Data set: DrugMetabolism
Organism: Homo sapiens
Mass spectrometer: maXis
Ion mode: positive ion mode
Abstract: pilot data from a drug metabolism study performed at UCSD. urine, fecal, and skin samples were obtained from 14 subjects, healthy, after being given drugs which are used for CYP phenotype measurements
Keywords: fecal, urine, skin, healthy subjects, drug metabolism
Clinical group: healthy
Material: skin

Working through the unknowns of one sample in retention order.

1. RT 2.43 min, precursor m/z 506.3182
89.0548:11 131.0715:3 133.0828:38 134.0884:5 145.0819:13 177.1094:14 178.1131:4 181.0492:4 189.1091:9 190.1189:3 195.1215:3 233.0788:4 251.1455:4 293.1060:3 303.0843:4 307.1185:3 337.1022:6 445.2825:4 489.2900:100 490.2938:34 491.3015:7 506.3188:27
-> The ion is C21H48NO12+. A better scan would help confirm this.

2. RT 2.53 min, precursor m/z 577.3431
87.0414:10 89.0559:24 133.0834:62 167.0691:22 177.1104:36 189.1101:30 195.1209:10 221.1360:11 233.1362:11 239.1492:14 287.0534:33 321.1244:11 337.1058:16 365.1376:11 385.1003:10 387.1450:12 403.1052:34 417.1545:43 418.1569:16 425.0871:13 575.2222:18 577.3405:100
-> Tentative composition C25H53O14+. A better scan would help confirm this.

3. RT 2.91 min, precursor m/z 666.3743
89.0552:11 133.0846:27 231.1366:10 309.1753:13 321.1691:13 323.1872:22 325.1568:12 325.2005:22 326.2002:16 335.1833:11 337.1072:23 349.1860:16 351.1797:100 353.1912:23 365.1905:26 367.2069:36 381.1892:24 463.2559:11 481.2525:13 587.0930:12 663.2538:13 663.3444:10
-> Tentative formulas, best first: C35H57NO9P+ (88% of fragment height). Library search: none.

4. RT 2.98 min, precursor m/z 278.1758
101.0547:3 110.0933:3 119.0691:4[C5H11O3+] 120.0771:6 125.0170:3 125.0532:7 131.0472:3 141.0870:3 143.0855:4 161.0945:4[C11H13O+] 201.1259:4 204.0430:3 209.0996:4 211.0796:4 214.1580:5[C15H20N+ loss of CH2O2 + H2O] 215.1695:3 225.0895:8 232.1692:100[C15H22NO+ loss of CH2O2] 233.1734:21 261.1294:4 270.1198:3 278.1751:41[C16H24NO3+ (precursor)]
-> Ion C16H24NO3+, likely [M+H]+ of C16H23NO3; structure open. Estimated probability 0.79.

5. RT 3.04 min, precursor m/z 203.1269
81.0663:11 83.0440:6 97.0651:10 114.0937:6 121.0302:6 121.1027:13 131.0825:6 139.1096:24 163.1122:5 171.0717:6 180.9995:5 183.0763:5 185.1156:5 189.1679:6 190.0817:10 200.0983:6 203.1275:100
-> Ion C10H19O4+, likely [M+H]+ of C10H18O4; structure open.

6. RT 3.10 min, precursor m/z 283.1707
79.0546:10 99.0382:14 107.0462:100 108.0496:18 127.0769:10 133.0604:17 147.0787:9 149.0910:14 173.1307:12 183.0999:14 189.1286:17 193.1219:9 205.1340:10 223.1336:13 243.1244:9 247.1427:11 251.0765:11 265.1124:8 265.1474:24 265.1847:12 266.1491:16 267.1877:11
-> Tentative composition C19H23O2+. A better scan would help confirm this. Much of the strong signal is not assigned to this ion.

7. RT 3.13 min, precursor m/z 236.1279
97.0192:7 126.9834:6 135.0460:8 139.0346:7 143.0221:9 143.0499:12[C10H7O+ loss of C3H11NO2] 149.1321:6[C11H17+ loss of C2HNO3] 166.0619:6 167.0735:8 176.1061:74[C11H14NO+ loss of C2H4O2] 177.0910:19[C11H13O2+ loss of C2H5NO] 187.0565:10 195.0971:17 209.1081:11 216.9778:10 217.0814:8 218.1122:12 219.1033:8 227.1166:9 232.0700:7 234.1623:8 236.1258:100[C13H18NO3+ (precursor)]
-> Tentative composition C13H18NO3+. Estimated probability 0.83.
Ranked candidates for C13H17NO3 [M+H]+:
methyl (2S)-2-amino-3-(4-prop-2-enoxyphenyl)propanoate, C=CCOc1ccc(CC(N)C(=O)OC)cc1 15%
none of these 85%

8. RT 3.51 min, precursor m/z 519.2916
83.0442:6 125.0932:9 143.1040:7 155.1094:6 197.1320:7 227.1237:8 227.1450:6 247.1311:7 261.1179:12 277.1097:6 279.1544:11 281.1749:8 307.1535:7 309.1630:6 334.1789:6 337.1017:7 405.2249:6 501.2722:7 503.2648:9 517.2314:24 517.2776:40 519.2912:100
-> Tentative composition C27H44NaO8+. A better scan would help confirm this.

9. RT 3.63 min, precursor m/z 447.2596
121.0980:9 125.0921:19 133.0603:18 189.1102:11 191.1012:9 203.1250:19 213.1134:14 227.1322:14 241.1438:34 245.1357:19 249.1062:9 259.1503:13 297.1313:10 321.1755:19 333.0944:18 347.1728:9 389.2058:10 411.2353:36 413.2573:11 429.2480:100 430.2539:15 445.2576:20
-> Losses from the precursor: H2O to 429.2480, 2 H2O to 411.2353. Tentative formulas, best first: C23H35N4O5+ (80% of fragment height). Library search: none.

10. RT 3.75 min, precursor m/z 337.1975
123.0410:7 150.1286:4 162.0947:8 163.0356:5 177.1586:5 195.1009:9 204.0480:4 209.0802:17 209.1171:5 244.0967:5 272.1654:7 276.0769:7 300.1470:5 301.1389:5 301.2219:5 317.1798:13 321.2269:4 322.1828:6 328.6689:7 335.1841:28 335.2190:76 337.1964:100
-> Tentative composition C17H30NaO5+. Another ion of the same compound would help confirm this.

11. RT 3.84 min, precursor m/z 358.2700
90.0521:5 113.0656:21 129.0150:6 149.1340:5 159.0743:100[C6H11N2O3+] 163.0704:7[C5H11N2O4+] 182.1949:8 183.1738:21[C12H23O+] 199.0502:5 200.2002:6[C12H26NO+] 246.1251:5 254.2247:6 263.0989:5 279.1907:6 291.1508:5 297.1100:6 297.1393:5 298.1519:5 339.6596:7 341.2438:95[C18H33N2O4+ loss of NH3] 342.2496:25 356.2478:6
-> Ion C18H36N3O4+, likely [M+H]+ of C18H35N3O4; structure open. Estimated probability 0.83.

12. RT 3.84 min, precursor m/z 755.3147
195.1151:3 209.1431:3 298.2784:4 307.1134:3 313.1779:3 316.2851:14 377.2401:3[C24H34NaO2+] 407.2425:3 427.2236:3 635.2620:9 635.3216:3 636.2715:3 695.2874:18 696.2900:8 697.2899:3 751.3840:6 751.4630:3 752.3943:6 752.4349:3 753.3998:9 753.4747:3 755.3073:100[C34H52NaO17+ (precursor)]
-> Tentative composition C34H52NaO17+. A better scan would help confirm this. Estimated probability 0.77.

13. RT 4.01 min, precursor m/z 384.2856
105.0646:7[C3H9N2O2+] 113.0683:8 119.0712:8[C5H11O3+] 121.0968:17[C4H13N2O2+] 124.1159:9 135.1150:13[C10H15+] 149.0930:9[C5H13N2O3+] 153.1255:12 159.0747:98[C6H11N2O3+] 160.0712:10[C5H10N3O3+] 175.1061:12[C7H15N2O3+] 199.1333:8[C11H19O3+] 245.1061:8 250.0706:8 267.0542:11 293.1107:7 343.1629:8 349.2384:8 366.2103:13 367.2592:100[C20H35N2O4+ loss of NH3] 368.2606:36 369.2542:8
-> Tentative composition C20H38N3O4+. Estimated probability 0.83.

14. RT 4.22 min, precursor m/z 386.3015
83.0796:15 111.0424:6 114.0684:6 132.0641:12[C5H10NO3+] 157.1046:6 159.0747:100[C6H11N2O3+] 159.1017:8[C8H15O3+] 160.0790:14 201.1492:18[C11H21O3+] 211.2069:11[C14H27O+] 212.2092:7[C12H26N3+] 227.1301:11 243.0991:6 245.1313:6 250.1633:6 337.2478:6[C19H33N2O3+ loss of CH7NO] 351.2816:9 369.2737:55[C20H37N2O4+ loss of NH3] 369.3198:8 370.2690:22[C19H36N3O4+ loss of CH4] 371.2411:42 384.1887:8
-> Tentative composition C20H40N3O4+. Estimated probability 0.59.

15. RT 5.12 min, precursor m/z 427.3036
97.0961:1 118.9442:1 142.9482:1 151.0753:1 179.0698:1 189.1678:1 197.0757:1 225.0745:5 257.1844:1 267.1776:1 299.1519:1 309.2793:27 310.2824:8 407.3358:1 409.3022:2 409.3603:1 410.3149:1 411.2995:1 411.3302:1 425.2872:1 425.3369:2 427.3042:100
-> Tentative formulas, best first: C24H43O6+ (53% of fragment height). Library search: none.

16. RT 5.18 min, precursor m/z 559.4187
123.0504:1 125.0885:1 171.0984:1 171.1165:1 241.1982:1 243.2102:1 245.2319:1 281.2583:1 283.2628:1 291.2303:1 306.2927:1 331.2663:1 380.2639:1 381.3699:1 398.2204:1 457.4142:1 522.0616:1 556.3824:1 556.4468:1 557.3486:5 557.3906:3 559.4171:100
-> By mass alone: 171.1165 C13H15+. Formula: undetermined. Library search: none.

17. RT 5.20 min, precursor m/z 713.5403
101.0929:9 115.1087:77 116.1103:8 117.0878:10 133.0833:7 173.1519:100[C10H21O2+] 174.1547:13 175.1317:10[C9H19O3+] 227.1287:4[C12H19O4+] 231.1950:36[C13H27O3+] 232.1999:5 233.1767:13 249.2044:4[C13H29O4+] 279.2341:5 289.2358:4[C16H33O4+] 415.2349:7 709.4152:7 710.4105:4 710.4861:4 711.4312:6 711.4855:8 713.5414:8[C37H77O12+ (precursor)]
-> Tentative composition C37H77O12+. A better scan would help confirm this. Estimated probability 0.75.
Ranked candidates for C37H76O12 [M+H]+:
CCCCOCC(C)OCC(C)OCC(C)OCC(C)OCC(C)OCC(C)OCC(C)OCC(C)OCC(C)OCC(C)OCC(C)O 12%
CCCCOC(C)COC(C)COC(C)COC(C)COC(C)COC(C)COC(C)COC(C)COC(C)COC(C)COC(C)CO 12%
CCCCOCCCOCCCOCCCOCCCOCCCOCCCOCCCOCCCOCCCOCCCOCCCO 6%
none of these 70%

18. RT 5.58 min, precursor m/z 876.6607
85.0962:5 89.0545:3 133.0830:13 175.0986:2 176.0981:2 177.1111:7[C8H17O4+] 221.1324:5[C17H17+] 225.2591:2[C16H33+] 313.3116:7[C20H41O2+] 314.3164:3 353.2107:2[C23H29O3+] 357.3388:3 445.3768:3[C33H49+] 635.3891:3 815.6047:10[C42H87O14+ loss of C2H7NO] 816.6070:2 859.6301:14[C44H91O15+ loss of NH3] 860.6401:7 861.6427:3 873.5852:6 873.6494:3 876.6600:100[C44H94NO15+ (precursor)]
-> Tentative composition C44H94NO15+. Estimated probability 0.58.

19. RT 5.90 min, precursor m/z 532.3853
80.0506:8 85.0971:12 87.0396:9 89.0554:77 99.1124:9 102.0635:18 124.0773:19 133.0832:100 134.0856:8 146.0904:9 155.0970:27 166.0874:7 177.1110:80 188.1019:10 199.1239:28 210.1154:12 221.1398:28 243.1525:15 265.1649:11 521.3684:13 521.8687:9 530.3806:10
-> By mass alone: 146.0904 C5H12N3O2+, 80.0506 C5H6N+. Formula: undetermined. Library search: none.

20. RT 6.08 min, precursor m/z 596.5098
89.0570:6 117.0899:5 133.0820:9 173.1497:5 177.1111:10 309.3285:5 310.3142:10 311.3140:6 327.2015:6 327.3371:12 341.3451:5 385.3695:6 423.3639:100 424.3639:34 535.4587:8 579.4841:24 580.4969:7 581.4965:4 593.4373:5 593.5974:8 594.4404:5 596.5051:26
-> The ion is C32H70NO8+. A better scan would help confirm this.

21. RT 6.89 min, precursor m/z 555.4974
97.0967:14 111.1160:15[C8H15+] 125.1299:10 135.1097:12 141.0903:14[C8H13O2+] 161.0875:9 175.1241:11 263.2332:20[C18H31O+] 264.2414:15 264.2688:12 281.2459:74[C18H33O2+] 282.2536:14 282.2816:15 283.2620:11[C18H35O2+] 299.2568:100[C18H35O3+] 536.5001:12 537.4918:28 538.4975:18 539.4986:10 552.6294:27 553.3931:10 553.4781:22
-> Tentative composition C34H67O5+. Estimated probability 0.59.

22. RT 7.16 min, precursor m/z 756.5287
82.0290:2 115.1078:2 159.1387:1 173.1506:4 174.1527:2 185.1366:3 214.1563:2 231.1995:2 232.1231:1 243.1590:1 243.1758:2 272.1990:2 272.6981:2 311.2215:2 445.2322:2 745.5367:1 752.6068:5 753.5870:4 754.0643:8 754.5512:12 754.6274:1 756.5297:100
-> By mass alone: 159.1387 C9H19O2+, 82.0290 C4H4NO+. Formula: undetermined. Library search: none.
